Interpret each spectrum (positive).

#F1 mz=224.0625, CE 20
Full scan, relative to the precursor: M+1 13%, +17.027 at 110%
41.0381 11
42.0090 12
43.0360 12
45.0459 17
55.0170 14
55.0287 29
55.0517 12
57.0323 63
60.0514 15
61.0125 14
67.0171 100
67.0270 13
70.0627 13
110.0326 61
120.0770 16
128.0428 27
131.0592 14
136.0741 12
Low-mass fragments fit 110.0326 C4H4N3O+, 67.0270 C3H3N2+, 57.0323 C3H5O+, 55.0287 C2H3N2+, 55.0170 C3H3O+, 41.0381 C3H5+. Retention 5.1 min.

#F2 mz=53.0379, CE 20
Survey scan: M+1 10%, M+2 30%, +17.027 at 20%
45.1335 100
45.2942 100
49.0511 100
Ion formula C4H5+; adduct and structure open. May be an in-source fragment. Retention 5.2 min.

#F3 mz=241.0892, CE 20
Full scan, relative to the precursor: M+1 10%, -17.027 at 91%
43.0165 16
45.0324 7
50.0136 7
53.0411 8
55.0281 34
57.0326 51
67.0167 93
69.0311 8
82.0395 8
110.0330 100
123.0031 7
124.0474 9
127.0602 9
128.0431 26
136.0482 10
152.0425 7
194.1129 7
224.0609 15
Ion formula probably C9H13N4O4+. This scan alone may not settle the call. Estimated probability 0.85. Retention 5.1 min.
Annotated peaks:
43.0165 C2H3O+
45.0324 C2H5O+
55.0281 C2H3N2+
57.0326 C3H5O+
67.0167 C4H3O+
82.0395 C3H4N3+
110.0330 C4H4N3O+
127.0602 C4H7N4O+
128.0431 C4H6N3O2+
136.0482 C6H6N3O+
Candidates, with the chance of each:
Acadesine, NC(=O)c1ncn(C2OC(CO)C(O)C2O)c1N as [M+H-H2O]+, p=30%
NC(=O)c1ncn2c1NCC1OC2C(O)C1O as [M+H]+, p=5%
something else, p=65%

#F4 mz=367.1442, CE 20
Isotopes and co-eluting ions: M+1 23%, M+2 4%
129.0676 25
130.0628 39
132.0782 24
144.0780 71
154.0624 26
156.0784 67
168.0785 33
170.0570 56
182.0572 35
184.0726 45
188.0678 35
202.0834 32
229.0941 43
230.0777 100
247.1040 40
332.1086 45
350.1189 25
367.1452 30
Neutral losses: NH3 to 350.1189, H2O + NH3 to 332.1086. Ranked ion formulas (unconfirmed): C17H23N2O7+ (score 0.16, explains 100%); C16H23N4O4S+ (score 0.12, explains 100%). Retention 5.1 min.

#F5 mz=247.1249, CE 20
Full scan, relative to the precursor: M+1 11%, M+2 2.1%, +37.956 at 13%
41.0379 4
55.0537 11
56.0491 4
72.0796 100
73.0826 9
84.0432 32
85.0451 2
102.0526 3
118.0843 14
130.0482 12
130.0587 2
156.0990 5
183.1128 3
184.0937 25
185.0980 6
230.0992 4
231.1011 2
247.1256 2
Tentatively gamma-glutamylvaline, CC(C)C(NC(=O)CCC(N)C(=O)O)C(=O)O (C10H18N2O5, [M+H]+). Class: Carboxylic acids and derivatives. Estimated probability 0.70. Retention 5.0 min.
Annotated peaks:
55.0537 C4H7+
72.0796 C4H10N+
84.0432 C4H6NO+
118.0843 C5H12NO2+
130.0482 C5H8NO3+
247.1256 C10H19N2O5+ (precursor)
Candidates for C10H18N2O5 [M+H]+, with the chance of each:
gamma-glutamylvaline, CC(C)C(NC(=O)CCC(N)C(=O)O)C(=O)O, p=70%
2-amino-5-[[(1S)-1-carboxybutyl]amino]-5-oxopentanoic acid, CCCC(NC(=O)CCC(N)C(=O)O)C(=O)O, p=4%
something else, p=26%

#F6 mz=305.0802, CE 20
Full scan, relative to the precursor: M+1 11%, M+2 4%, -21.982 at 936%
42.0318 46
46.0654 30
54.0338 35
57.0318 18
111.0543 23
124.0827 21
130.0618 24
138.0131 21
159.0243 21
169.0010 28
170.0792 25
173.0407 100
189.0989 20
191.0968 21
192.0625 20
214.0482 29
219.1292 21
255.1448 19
Ion formula probably C11H14N4NaO5+. This ion alone may not settle the call. Estimated probability 0.71. Retention 5.2 min.
Annotated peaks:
42.0318 C2H4N+
46.0654 C2H8N+
54.0338 C3H4N+
111.0543 C5H7N2O+
214.0482 C10H9NNaO3+ (CH5N3O2 lost)

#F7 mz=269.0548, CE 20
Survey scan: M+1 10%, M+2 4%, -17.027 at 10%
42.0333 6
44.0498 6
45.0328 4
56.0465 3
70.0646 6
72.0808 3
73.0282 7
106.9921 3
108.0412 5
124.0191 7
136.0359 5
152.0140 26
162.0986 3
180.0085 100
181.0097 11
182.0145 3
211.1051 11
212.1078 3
Low-mass fragments fit 73.0282 C3H5O2+, 70.0646 C4H8N+, 44.0498 C2H6N+, 42.0333 C2H4N+. Ranked ion formulas (unconfirmed): C11H13N2O4S+ (score 0.12, explains 71%). Retention 5.2 min.

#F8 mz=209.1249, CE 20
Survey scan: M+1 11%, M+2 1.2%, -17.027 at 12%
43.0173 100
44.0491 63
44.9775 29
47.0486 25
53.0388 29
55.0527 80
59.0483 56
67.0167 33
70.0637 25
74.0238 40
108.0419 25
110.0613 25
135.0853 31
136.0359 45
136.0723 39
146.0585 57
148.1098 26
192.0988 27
Ion formula probably C11H17N2O2+. This scan alone may not settle the call. Estimated probability 0.72. Retention 5.1 min.
Annotated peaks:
43.0173 C2H3O+
44.0491 C2H6N+
47.0486 C2H7O+
53.0388 C4H5+
55.0527 C4H7+
59.0483 C3H7O+
67.0167 C4H3O+
70.0637 C4H8N+
74.0238 C2H4NO2+
110.0613 C6H8NO+ (C5H9NO lost)
146.0585 C9H8NO+ (C2H9NO lost)
148.1098 C10H14N+ (CH3NO2 lost)
192.0988 C11H14NO2+ (NH3 lost)

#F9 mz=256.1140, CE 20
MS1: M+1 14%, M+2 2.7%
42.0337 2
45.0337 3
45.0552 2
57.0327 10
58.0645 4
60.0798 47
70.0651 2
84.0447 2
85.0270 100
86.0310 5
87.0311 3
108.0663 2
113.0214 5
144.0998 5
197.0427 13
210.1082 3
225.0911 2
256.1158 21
Tentatively 2-furoylcarnitine, C[N+](C)(C)CC(CC(=O)[O-])OC(=O)c1ccco1 (C12H17NO5, [M+H]+). Estimated probability 0.51. Retention 5.1 min.
Annotated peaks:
57.0327 C3H5O+
58.0645 C3H8N+
60.0798 C3H10N+
85.0270 C4H5O2+
113.0214 C5H5O3+
144.0998 C7H14NO2+
197.0427 C9H9O5+ (C3H9N lost)
256.1158 C12H18NO5+ (precursor)
Candidates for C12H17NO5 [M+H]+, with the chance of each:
2-furoylcarnitine, C[N+](C)(C)CC(CC(=O)[O-])OC(=O)c1ccco1, p=51%
something else, p=49%

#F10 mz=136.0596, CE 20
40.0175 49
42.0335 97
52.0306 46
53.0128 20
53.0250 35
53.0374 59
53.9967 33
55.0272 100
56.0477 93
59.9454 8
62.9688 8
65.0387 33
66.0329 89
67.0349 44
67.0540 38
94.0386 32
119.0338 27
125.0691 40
Ion formula probably C5H6N5+. This scan alone may not settle the call. Estimated probability 0.69. Retention 5.2 min.
Annotated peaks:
40.0175 C2H2N+ (C3H4N4 lost)
42.0335 C2H4N+ (C3H2N4 lost)
53.0128 C2HN2+ (C3H5N3 lost)
55.0272 C2H3N2+ (C3H3N3 lost)
94.0386 C4H4N3+ (CH2N2 lost)
119.0338 C5H3N4+ (NH3 lost)

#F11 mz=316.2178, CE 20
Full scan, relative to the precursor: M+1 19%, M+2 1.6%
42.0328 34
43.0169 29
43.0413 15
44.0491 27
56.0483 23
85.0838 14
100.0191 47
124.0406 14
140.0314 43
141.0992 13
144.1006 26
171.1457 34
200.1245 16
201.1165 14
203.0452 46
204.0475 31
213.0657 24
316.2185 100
Low-mass fragments fit 56.0483 C3H6N+, 44.0491 C2H6N+, 43.0169 C2H3O+, 42.0328 C2H4N+. Retention 5.2 min.

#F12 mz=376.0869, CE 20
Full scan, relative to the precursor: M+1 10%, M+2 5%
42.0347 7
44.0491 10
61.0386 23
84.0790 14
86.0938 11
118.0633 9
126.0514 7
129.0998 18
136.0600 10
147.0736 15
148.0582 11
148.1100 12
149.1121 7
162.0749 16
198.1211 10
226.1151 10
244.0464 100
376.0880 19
Neutral losses: C5H8O4 to 244.0464. Low-mass fragments fit 84.0790 C5H10N+, 44.0491 C2H6N+, 42.0347 C2H4N+. Retention 5.0 min.

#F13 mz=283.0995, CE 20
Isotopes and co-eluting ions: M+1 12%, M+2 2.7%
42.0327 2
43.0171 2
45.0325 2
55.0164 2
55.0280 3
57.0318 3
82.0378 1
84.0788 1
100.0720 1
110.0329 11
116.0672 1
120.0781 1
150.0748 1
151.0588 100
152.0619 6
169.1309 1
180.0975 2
Tentatively 1-Methylinosine, Cn1cnc2c(ncn2C2OC(CO)C(O)C2O)c1=O (C11H14N4O5, [M+H]+). Class: Purine nucleosides. Estimated probability 0.52. Retention 5.1 min.
Annotated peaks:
110.0329 C4H4N3O+
Candidates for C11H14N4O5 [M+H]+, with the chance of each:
1-Methylinosine, Cn1cnc2c(ncn2C2OC(CO)C(O)C2O)c1=O, p=52%
6-O-methylinosine, COc1ncnc2c1ncn2C1OC(CO)C(O)C1O, p=10%
something else, p=38%

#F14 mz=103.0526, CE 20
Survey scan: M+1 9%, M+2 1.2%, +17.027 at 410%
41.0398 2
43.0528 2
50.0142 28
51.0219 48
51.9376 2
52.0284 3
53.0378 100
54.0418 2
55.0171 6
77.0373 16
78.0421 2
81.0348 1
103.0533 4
Ion formula probably C8H7+. Estimated probability 0.68. Retention 5.1 min.
Annotated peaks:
51.0219 C4H3+ (C4H4 lost)
53.0378 C4H5+ (C4H2 lost)
77.0373 C6H5+ (C2H2 lost)
103.0533 C8H7+ (precursor)

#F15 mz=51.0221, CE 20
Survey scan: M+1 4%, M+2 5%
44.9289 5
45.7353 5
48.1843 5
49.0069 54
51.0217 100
Ion formula C4H3+; adduct and structure open. May be an in-source fragment. Retention 5.1 min.

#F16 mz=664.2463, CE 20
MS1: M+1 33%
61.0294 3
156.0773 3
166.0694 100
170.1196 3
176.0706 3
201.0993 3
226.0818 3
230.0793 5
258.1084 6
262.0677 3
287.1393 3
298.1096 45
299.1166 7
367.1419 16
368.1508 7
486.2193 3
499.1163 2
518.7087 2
Ranked ion formulas (unconfirmed): C32H43NO12P+ (score 0.11, explains 97%). Retention 5.1 min.

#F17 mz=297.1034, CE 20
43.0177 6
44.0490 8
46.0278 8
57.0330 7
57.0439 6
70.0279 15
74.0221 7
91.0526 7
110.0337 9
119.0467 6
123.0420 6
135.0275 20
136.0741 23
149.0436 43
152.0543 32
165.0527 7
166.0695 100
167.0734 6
Ion formula probably C13H17N2O6+. Estimated probability 0.58. Retention 5.1 min.
Annotated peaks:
43.0177 C2H3O+
44.0490 C2H6N+
46.0278 CH4NO+
57.0330 C3H5O+
57.0439 C2H5N2+
70.0279 C3H4NO+
74.0221 C2H4NO2+
91.0526 C7H7+
119.0467 C8H7O+
123.0420 C7H7O2+
135.0275 C4H7O5+
136.0741 C8H10NO+
149.0436 C5H9O5+
152.0543 C4H10NO5+
165.0527 C9H9O3+
166.0695 C5H12NO5+
Candidates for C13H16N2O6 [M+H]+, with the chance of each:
NC(CC(=O)NC(Cc1ccc(O)cc1)C(=O)O)C(=O)O, p=21%
Aspartyltyrosine, NC(CC(=O)O)C(=O)NC(Cc1ccc(O)cc1)C(=O)O, p=16%
something else, p=63%

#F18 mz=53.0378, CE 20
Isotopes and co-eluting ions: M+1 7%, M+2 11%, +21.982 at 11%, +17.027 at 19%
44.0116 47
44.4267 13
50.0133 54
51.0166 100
Ion formula C4H5+; adduct and structure open. May be an in-source fragment. Retention 5.1 min.

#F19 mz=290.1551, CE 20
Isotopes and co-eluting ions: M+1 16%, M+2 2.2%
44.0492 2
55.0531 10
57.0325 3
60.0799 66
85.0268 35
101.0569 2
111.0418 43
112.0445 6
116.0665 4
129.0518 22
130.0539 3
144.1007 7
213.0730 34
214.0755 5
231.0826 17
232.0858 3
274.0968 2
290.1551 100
A weak lead: CAR 6:1;O2, C13H23NO6, [M+H]+. Estimated probability 0.57. Retention 5.2 min.
Annotated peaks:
55.0531 C4H7+
57.0325 C3H5O+
60.0799 C3H10N+
85.0268 C4H5O2+
111.0418 C6H7O2+
144.1007 C7H14NO2+
213.0730 C10H13O5+ (C3H11NO lost)
231.0826 C10H15O6+ (C3H9N lost)
290.1551 C13H24NO6+ (precursor)

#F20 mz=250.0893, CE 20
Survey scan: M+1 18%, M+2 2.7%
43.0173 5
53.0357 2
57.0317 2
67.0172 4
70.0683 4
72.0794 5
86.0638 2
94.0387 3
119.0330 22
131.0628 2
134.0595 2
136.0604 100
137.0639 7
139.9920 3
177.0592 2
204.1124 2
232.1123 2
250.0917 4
Ion formula probably C10H12N5O3+. Estimated probability 0.56. Retention 5.1 min.
Annotated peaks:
43.0173 C2H3O+
119.0330 C5H3N4+
136.0604 C5H6N5+
250.0917 C10H12N5O3+ (precursor)

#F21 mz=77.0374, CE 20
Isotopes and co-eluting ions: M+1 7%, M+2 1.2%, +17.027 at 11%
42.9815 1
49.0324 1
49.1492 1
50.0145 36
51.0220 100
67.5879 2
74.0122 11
Ion formula C6H5+; adduct and structure open. This scan alone may not settle the call. Estimated probability 0.92. Retention 5.1 min.
Annotated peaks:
51.0220 C4H3+ (C2H2 lost)

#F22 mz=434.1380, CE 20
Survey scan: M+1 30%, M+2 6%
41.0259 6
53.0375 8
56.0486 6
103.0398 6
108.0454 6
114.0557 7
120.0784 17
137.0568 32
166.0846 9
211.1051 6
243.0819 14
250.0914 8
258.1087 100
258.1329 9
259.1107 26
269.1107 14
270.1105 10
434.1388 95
Neutral losses: C6H8O6 to 258.1087. Low-mass fragments fit 114.0557 C5H8NO2+, 56.0486 C3H6N+. Ranked ion formulas (unconfirmed): C16H24N3O11+ (score 0.20, explains 93%). Retention 5.1 min.

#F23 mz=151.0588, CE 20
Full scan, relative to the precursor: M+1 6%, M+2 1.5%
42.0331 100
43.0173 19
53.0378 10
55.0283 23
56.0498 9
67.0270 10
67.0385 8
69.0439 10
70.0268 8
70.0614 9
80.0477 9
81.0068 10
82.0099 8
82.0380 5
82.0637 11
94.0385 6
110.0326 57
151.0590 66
Ion formula C6H7N4O+; adduct and structure open. This scan alone may not settle the call. Estimated probability 0.96. Retention 5.1 min.
Annotated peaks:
42.0331 C2H4N+
43.0173 C2H3O+
53.0378 C4H5+ (C2H2N4O lost)
55.0283 C2H3N2+ (C4H4N2O lost)
56.0498 C3H6N+ (C3HN3O lost)
67.0270 C3H3N2+ (C3H4N2O lost)
69.0439 C3H5N2+ (C3H2N2O lost)
80.0477 C5H6N+ (CHN3O lost)
81.0068 C3HN2O+ (C3H6N2 lost)
82.0380 C3H4N3+ (C3H3NO lost)
94.0385 C4H4N3+ (C2H3NO lost)
110.0326 C4H4N3O+ (C2H3N lost)
151.0590 C6H7N4O+ (precursor)

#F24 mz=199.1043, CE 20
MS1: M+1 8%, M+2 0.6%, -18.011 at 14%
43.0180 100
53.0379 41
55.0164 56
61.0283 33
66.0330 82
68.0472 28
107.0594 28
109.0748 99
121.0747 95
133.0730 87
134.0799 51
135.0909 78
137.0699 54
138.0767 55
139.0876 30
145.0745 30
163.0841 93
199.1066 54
Likely formula C9H14N2O3 ([M+H]+, ion C9H15N2O3+). Class: Diazines. Estimated probability 0.90. Retention 5.2 min.
Annotated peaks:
43.0180 C2H3O+
53.0379 C4H5+
55.0164 C3H3O+
61.0283 C2H5O2+
66.0330 C4H4N+
68.0472 C4H6N+
107.0594 C6H7N2+ (C3H8O3 lost)
109.0748 C6H9N2+ (C3H6O3 lost)
121.0747 C7H9N2+ (C2H6O3 lost)
134.0799 C5H12NO3+ (C4H3N lost)
135.0909 C8H11N2+ (CH2O2 + H2O lost)
137.0699 C7H9N2O+ (C2H6O2 lost)
139.0876 C7H11N2O+ (C2H4O2 lost)
145.0745 C9H9N2+ (3 H2O lost)
163.0841 C9H11N2O+ (2 H2O lost)
199.1066 C9H15N2O3+ (precursor)
Candidates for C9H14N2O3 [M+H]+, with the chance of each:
2-Methyl-3-(2',3',4'-trihydroxybutyl)pyrazine, Cc1nccnc1CC(O)C(O)CO, p=28%
4-(6-methylpyrazin-2-yl)butane-1,2,3-triol, Cc1cncc(CC(O)C(O)CO)n1, p=14%
something else, p=58%

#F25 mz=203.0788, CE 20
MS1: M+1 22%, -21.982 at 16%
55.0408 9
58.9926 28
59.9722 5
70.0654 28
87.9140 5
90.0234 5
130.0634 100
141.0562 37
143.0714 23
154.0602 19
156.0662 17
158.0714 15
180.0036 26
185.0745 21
Ion formula probably C9H12N2NaO2+. This ion alone may not settle the call. Estimated probability 0.75. Retention 5.1 min.
Annotated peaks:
70.0654 C4H8N+

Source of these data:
Organism or sample type: Homo sapiens
Instrument: Bruker TIMS tof MS
Material: urine
Extract: untreated raw urine
This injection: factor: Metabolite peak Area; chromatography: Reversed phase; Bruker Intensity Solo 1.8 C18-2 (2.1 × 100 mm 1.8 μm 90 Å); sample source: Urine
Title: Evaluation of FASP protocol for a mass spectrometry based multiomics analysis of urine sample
